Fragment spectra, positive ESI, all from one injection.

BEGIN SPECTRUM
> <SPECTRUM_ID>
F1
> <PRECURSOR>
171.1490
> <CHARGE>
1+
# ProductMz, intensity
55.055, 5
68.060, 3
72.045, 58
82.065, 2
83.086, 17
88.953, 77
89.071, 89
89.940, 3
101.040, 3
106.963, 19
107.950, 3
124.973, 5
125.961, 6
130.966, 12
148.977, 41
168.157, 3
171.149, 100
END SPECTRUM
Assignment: Ion C9H19N2O+, likely [M+H]+ of C9H18N2O; structure open. (p = 0.87). Eluted at 6.6 min.
Structure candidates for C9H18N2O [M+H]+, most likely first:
  3-Cyclohexyl-1,1-dimethylurea, CN(C)C(=O)NC1CCCCC1: 0.31
  1-Cyclohexyl-3-ethylurea, CCNC(=O)NC1CCCCC1: 0.04
  something else: 0.65
Annotated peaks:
  171.149 C9H19N2O+ (precursor)
  89.071 C3H9N2O+ (C6H10 lost)
  83.086 C6H11+ (C3H8N2O lost)
  72.045 C3H6NO+ (C6H13N lost)
  55.055 C4H7+ (C5H12N2O lost)

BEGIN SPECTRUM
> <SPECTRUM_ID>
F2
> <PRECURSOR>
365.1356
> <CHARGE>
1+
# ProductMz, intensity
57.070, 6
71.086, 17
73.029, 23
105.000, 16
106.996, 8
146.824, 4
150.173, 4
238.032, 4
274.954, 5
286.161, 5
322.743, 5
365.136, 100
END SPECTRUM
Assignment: The ion is C20H22NaO5+. Another ion of the same compound would help confirm this. Eluted at 6.4 min.

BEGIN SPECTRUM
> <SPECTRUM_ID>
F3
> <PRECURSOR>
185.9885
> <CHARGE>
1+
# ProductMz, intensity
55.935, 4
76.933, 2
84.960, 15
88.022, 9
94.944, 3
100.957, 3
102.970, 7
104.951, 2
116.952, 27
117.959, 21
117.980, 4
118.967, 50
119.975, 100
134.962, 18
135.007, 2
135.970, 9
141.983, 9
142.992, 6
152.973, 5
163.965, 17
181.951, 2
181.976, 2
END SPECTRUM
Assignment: Likely inorganic or metal-containing ion. (p = 0.80). Eluted at 6.8 min.

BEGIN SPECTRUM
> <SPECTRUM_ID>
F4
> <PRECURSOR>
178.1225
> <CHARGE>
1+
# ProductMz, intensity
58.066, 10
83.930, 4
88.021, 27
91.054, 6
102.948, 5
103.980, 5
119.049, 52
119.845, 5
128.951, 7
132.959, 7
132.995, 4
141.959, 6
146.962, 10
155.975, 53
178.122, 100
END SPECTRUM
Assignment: The ion is C11H16NO+. Eluted at 6.7 min.

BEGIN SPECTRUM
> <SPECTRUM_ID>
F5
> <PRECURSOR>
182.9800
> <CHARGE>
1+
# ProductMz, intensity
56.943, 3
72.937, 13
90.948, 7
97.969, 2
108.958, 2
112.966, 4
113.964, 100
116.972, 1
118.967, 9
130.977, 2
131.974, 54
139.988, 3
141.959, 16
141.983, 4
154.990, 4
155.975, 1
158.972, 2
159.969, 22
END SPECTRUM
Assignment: Likely inorganic or metal-containing ion. (p = 0.80). Eluted at 6.8 min.

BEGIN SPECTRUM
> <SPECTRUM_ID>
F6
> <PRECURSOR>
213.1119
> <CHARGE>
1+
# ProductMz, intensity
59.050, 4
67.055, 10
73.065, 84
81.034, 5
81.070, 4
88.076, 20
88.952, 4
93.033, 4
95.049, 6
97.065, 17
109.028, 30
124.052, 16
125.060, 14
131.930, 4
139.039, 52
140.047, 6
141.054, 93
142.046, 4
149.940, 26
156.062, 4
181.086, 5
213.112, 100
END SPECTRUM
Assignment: Ion C11H17O4+, likely [M+H]+ of C11H16O4; structure open. (p = 0.84). Eluted at 6.5 min.
Annotated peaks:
  213.112 C11H17O4+ (precursor)
  181.086 C10H13O3+ (CH4O lost)
  141.054 C7H9O3+ (C4H8O lost)
  139.039 C7H7O3+ (C4H10O lost)
  125.060 C7H9O2+ (C4H8O2 lost)
  124.052 C7H8O2+•
  109.028 C6H5O2+ (C5H12O2 lost)
  97.065 C6H9O+ (C5H8O3 lost)
  95.049 C6H7O+ (C5H10O3 lost)
  93.033 C6H5O+ (C5H12O3 lost)
  81.034 C5H5O+ (C6H12O3 lost)
  73.065 C4H9O+ (C7H8O3 lost)
  67.055 C5H7+ (C6H10O4 lost)
  59.050 C3H7O+ (C8H10O3 lost)

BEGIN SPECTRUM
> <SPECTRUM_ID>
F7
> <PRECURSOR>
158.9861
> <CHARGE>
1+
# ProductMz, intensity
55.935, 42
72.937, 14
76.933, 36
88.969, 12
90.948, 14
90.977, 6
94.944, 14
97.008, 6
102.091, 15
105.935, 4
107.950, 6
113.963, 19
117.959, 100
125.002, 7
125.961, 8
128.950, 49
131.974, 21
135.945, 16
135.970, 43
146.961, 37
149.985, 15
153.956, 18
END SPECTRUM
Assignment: Likely inorganic or metal-containing ion. (p = 0.80). Eluted at 6.7 min.

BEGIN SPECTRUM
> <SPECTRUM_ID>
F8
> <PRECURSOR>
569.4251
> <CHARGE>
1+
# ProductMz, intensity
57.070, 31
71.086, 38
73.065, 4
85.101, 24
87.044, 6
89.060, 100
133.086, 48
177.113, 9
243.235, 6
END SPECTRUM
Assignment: [M+H]+ of C29H60O10; a weak lead is CCCCCCCCCCCOCCOCCOCCOCCOCCOCCOCCOCCOCCO or something close to it. Likely class: Organooxygen compounds. (p = 0.53). Eluted at 6.6 min.
Structure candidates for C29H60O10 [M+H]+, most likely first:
  CCCCCCCCCCCOCCOCCOCCOCCOCCOCCOCCOCCOCCO: 0.53
  something else: 0.47
Annotated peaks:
  177.113 C8H17O4+
  133.086 C6H13O3+
  89.060 C4H9O2+
  87.044 C4H7O2+
  85.101 C6H13+
  73.065 C4H9O+
  71.086 C5H11+
  57.070 C4H9+

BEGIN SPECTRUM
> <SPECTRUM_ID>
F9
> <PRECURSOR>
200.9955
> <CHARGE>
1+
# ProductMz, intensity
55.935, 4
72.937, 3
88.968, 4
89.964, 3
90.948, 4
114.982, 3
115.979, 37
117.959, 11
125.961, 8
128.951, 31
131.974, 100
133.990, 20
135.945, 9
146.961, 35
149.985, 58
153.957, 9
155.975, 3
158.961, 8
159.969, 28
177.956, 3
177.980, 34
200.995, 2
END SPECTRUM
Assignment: Likely inorganic or metal-containing ion. (p = 0.80). Eluted at 6.7 min.

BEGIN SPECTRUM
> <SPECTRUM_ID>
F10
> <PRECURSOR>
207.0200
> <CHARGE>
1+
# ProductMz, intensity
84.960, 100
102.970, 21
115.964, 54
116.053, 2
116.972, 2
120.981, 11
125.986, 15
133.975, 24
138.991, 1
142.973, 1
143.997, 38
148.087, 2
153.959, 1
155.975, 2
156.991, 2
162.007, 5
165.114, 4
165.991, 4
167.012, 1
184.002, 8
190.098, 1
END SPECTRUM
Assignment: Likely inorganic or metal-containing ion. (p = 0.80). Eluted at 6.8 min.

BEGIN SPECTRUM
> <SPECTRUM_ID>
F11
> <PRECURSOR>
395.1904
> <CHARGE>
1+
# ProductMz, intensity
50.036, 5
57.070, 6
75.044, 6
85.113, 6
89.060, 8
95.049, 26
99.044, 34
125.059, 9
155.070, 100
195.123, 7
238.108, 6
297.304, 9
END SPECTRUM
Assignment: Ion C17H31O10+, likely [M+H]+ of C17H30O10; structure open. A better scan would help confirm this. (p = 0.74). Eluted at 6.8 min.
Structure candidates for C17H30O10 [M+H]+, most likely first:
  COCC1OC(OC2C3COC(O3)C(OC)C2OC)C(OC)C(OC)C1O (in silico): 0.08
  COCC1OC(OC2C3COC(O3)C(O)C2OC)C(OC)C(OC)C1OC (in silico): 0.03
  COCC1OC(OC2C=C(OC)C(O)OC2CO)C(OC)C(OC)C1OC: 0.03
  something else: 0.86
Annotated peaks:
  195.123 C8H19O5+
  155.070 C8H11O3+
  125.059 C7H9O2+
  99.044 C5H7O2+
  95.049 C6H7O+
  89.060 C4H9O2+
  75.044 C3H7O2+
  57.070 C4H9+

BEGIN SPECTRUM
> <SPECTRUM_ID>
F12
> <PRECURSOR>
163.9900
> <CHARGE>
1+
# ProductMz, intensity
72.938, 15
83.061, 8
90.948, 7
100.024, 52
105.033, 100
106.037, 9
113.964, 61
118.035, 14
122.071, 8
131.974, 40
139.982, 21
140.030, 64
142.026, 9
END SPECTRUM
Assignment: Likely inorganic or metal-containing ion. A better scan would help confirm this. (p = 0.78). Eluted at 6.4 min.

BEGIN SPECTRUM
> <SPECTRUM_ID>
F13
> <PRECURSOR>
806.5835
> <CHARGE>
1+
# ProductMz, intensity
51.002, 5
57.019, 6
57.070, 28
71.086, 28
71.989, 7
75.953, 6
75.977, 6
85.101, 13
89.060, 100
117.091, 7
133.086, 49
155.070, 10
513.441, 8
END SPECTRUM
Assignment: [M+NH4]+ of C39H80O15; a weak lead is CCCCCCCCCCCOCCOCCOCCOCCOCCOCCOCCOCCOCCOCCOCCOCCOCCOCCO or something close to it. A better scan would help confirm this. (p = 0.50). Eluted at 6.5 min.
Structure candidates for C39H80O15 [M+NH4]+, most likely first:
  CCCCCCCCCCCOCCOCCOCCOCCOCCOCCOCCOCCOCCOCCOCCOCCOCCOCCO: 0.27
  something else: 0.73
Annotated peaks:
  155.070 C8H11O3+
  133.086 C6H13O3+
  117.091 C6H13O2+
  89.060 C4H9O2+
  85.101 C6H13+
  71.086 C5H11+
  57.070 C4H9+

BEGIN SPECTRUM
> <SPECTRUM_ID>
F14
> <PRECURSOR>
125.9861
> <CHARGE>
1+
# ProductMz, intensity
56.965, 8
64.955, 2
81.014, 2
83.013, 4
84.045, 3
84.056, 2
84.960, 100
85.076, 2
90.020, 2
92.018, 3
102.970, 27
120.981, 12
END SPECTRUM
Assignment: Probably not a sample metabolite as such: calcium adduct ion, CaC3H4NO2+. (p = 0.65). Eluted at 6.4 min.

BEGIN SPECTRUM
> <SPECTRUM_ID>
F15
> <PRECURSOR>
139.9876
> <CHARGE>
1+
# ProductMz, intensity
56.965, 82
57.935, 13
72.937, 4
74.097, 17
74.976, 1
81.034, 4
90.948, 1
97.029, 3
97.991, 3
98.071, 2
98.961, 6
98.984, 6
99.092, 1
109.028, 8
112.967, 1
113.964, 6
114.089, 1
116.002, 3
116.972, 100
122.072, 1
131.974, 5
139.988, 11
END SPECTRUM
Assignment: Likely inorganic or metal-containing ion. (p = 0.80). Eluted at 6.8 min.

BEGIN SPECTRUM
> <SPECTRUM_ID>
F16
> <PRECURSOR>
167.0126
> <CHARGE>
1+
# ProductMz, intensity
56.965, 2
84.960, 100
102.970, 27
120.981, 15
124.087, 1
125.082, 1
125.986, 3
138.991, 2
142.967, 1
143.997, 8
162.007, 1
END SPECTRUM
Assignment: Likely inorganic or metal-containing ion. (p = 0.80). Eluted at 6.8 min.

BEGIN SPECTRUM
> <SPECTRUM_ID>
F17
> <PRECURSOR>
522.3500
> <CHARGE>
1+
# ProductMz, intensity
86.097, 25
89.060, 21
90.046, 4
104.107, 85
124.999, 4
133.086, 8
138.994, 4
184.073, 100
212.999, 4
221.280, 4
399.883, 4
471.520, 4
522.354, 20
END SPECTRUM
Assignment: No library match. No confident formula. By mass alone: 104.107 C5H14NO+, 89.060 C4H9O2+, 86.097 C5H12N+. Eluted at 6.5 min.

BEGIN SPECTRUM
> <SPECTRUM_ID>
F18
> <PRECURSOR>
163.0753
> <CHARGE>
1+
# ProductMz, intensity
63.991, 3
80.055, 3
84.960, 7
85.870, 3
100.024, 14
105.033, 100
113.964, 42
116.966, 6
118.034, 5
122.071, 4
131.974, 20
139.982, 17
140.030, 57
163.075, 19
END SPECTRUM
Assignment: The ion is C10H11O2+. Eluted at 6.5 min.

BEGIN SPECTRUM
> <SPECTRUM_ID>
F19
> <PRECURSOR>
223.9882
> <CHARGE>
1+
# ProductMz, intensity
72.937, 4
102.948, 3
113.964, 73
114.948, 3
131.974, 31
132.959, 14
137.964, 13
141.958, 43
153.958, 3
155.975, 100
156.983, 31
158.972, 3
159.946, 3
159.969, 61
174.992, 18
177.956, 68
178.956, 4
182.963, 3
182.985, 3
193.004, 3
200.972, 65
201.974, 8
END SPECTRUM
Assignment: Likely inorganic or metal-containing ion. (p = 0.80). Eluted at 6.8 min.

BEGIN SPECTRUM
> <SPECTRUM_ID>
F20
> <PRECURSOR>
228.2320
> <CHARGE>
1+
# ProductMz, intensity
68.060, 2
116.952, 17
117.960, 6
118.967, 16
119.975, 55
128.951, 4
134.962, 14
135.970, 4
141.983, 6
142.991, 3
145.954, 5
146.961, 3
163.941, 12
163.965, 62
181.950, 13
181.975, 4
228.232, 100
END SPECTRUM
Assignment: Likely inorganic or metal-containing ion. (p = 0.80). Eluted at 6.8 min.

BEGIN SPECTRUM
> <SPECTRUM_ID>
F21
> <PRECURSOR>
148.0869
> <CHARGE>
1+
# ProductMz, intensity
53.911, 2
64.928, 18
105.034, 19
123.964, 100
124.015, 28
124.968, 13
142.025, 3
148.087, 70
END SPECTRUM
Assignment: The ion is C8H10N3+. A better scan would help confirm this. Some main peaks are unassigned, so the spectrum may be mixed. Eluted at 6.5 min.

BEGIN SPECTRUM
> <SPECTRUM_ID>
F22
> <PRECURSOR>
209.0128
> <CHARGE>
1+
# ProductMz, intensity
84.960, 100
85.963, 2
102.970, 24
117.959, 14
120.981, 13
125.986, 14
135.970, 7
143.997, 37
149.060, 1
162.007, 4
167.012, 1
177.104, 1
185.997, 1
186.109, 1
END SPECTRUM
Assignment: Likely inorganic or metal-containing ion. (p = 0.80). Eluted at 6.7 min.

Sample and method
Species: Homo sapiens
Acquired on: Q Exactive
This injection: extract: 80% methanol; material: saliva; time: 10:00 h
Data set: SEED - Saliva Dataset
